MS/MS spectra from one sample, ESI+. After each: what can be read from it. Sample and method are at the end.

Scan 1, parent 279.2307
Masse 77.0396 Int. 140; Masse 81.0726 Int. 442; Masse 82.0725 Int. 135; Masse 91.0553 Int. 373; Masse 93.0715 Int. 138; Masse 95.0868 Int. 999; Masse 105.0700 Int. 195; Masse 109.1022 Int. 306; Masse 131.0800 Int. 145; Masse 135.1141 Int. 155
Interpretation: Composition C18H31O2+; not identified further. A better scan would help confirm this. Eluted at 405 s.

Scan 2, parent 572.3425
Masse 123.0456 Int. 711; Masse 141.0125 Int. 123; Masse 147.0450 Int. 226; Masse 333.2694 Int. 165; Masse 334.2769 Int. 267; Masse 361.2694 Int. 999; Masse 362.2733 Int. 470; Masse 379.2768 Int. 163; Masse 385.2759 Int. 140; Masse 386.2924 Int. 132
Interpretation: Ion formula probably C29H50NO10+. This ion alone may not settle the call. Eluted at 381 s.

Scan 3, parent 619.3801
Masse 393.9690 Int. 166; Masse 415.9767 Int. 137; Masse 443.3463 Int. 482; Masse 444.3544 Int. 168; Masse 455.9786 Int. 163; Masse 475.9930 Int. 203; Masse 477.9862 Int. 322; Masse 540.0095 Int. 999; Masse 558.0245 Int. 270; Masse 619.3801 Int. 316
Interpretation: Composition C33H56NaO9+; not identified further. This ion alone may not settle the call. Some main peaks are unassigned, so the spectrum may be mixed. Eluted at 374 s.

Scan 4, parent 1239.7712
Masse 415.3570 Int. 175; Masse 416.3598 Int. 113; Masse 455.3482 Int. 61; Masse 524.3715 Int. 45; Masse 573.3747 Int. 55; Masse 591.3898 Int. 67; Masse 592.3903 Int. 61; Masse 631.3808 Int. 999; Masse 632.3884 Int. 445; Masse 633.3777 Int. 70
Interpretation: Composition C68H112NaO18+; not identified further. This ion alone may not settle the call. Some main peaks are unassigned, so the spectrum may be mixed. Eluted at 441 s.

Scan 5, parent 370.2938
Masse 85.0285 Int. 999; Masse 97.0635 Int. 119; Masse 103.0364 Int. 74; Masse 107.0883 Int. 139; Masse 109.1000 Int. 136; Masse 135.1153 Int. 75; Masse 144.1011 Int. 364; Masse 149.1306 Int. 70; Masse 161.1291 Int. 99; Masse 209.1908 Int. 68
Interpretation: Composition C21H40NO4+; not identified further. A better scan would help confirm this. Eluted at 404 s.
Annotated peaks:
- 209.1908 C14H25O+ (loss of C7H15NO3)
- 144.1011 C7H14NO2+
- 109.1000 C8H13+
- 97.0635 C6H9O+
- 85.0285 C4H5O2+

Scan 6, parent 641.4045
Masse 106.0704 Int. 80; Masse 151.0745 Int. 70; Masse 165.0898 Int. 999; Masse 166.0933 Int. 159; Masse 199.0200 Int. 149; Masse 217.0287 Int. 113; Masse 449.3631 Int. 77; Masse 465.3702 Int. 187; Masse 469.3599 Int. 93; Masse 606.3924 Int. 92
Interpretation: Ion formula probably C38H57O8+. Eluted at 457 s.
Annotated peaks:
- 465.3702 C32H49O2+ (loss of C6H8O6)
- 449.3631 C28H49O4+ (loss of C10H8O4)
- 165.0898 C10H13O2+
- 151.0745 C9H11O2+
Ranked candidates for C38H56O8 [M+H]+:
- CC(C)C(C)C1OC1C(C)(O)C1CCC2(O)C3=CC(=O)C4CC(O)C(O)CC4(C)C3CCC12CCc1cc(O)cc(CCCO)c1 (23%)
- other (77%)

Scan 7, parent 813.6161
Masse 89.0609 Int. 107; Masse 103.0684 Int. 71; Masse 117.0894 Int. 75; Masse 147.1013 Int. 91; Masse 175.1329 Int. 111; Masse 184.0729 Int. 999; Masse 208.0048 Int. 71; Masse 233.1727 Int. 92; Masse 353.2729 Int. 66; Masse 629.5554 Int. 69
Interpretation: Ion formula probably C45H86N2O8P+. A better scan would help confirm this. Eluted at 587 s.
Annotated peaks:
- 233.1727 C12H25O4+
- 184.0729 C5H15NO4P+
- 175.1329 C9H19O3+
- 147.1013 C7H15O3+

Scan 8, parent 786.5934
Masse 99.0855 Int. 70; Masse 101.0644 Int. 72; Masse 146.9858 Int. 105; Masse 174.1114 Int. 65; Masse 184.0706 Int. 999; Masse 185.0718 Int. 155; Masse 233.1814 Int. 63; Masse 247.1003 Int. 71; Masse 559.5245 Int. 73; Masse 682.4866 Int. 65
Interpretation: Ion formula probably C44H85NO8P+. Eluted at 627 s.

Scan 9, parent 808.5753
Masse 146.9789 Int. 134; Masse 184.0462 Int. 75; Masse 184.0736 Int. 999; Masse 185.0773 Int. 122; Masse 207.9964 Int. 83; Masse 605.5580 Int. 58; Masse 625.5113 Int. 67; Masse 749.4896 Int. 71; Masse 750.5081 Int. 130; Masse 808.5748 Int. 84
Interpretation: A weak lead: PC 38:6, C46H80NO8P, [M+H]+. What was isolated is the M+2 isotope of that ion. Eluted at 791 s.

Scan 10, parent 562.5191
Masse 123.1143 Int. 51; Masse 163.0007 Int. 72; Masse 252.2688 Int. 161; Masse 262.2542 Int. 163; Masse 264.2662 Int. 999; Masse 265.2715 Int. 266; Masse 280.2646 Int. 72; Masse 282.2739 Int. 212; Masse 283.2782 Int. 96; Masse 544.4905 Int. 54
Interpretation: Likely the lipid Cer 36:3;O2 (C36H67NO3, [M+H]+). A better scan would help confirm this. Eluted at 665 s.
Annotated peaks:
- 280.2646 C18H34NO+
- 264.2662 C18H34N+
- 262.2542 C18H32N+
- 252.2688 C17H34N+

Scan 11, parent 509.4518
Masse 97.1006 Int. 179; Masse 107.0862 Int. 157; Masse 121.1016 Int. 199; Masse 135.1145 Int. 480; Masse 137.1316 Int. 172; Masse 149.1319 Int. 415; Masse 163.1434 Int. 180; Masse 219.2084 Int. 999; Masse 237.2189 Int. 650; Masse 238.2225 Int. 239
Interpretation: Composition C32H61O4+; not identified further. Some main peaks are unassigned, so the spectrum may be mixed. Eluted at 489 s.

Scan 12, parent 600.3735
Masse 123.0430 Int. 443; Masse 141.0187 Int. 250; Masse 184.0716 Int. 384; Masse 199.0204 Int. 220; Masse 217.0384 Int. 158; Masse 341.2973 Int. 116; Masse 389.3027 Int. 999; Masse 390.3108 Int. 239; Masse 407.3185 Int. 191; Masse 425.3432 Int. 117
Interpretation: Fragments with one fitting formula: 141.0187 C6H5O4+. No formula scored well. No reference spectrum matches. Eluted at 413 s.

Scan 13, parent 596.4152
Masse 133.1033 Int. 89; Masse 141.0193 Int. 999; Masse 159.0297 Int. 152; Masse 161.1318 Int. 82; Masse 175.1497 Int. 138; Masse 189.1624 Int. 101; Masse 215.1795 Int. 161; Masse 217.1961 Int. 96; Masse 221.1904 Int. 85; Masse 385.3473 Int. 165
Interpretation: Ion formula probably C33H58NO8+. Eluted at 404 s.

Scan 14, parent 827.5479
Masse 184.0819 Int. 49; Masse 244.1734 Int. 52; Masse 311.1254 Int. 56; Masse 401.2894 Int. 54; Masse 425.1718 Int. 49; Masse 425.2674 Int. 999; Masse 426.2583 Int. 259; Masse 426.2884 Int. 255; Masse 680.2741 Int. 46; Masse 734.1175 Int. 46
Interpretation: Ion formula probably C50H76NaO8+. A better scan would help confirm this. Eluted at 463 s.

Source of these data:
Species: Mus musculus
Instrument: maXis
Method: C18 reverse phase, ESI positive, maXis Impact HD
Treatment: gavage of Taurocholic acid
Material: ileum
Extract: methanol-water (7:3)
Background: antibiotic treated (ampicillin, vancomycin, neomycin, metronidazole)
Health: healthy
Data set: Antibiotic Mice All Tissue
Tags: Antibiotics, Bile Acids, Mice tissue
Repository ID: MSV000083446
